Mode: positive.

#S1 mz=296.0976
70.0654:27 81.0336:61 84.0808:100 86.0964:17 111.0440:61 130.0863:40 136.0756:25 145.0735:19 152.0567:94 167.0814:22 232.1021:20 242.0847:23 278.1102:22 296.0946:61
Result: Low-mass fragments fit 130.0863 C6H12NO2+, 86.0964 C5H12N+, 84.0808 C5H10N+, 81.0336 C5H5O+, 70.0654 C4H8N+. Commonly read as 86.0964 (leucine or isoleucine immonium), 84.0808 (lysine or pipecolate immonium), 70.0654 (proline immonium), though other structures fit. Candidate ion formulas, none certain: C11H22NO4S2+, score 0.13. Elutes at 22 s.

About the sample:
Species: Mus musculus
Instrument: Q Exactive
Preparation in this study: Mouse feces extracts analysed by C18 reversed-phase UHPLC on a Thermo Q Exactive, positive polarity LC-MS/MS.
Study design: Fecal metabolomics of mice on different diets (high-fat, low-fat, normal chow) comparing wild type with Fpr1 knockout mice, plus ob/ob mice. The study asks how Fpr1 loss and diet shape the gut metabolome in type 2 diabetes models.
Sample metadata: genotype: wild type; material: feces; medium: normal chow diet
Data set: SEED - Fpr1
Keywords: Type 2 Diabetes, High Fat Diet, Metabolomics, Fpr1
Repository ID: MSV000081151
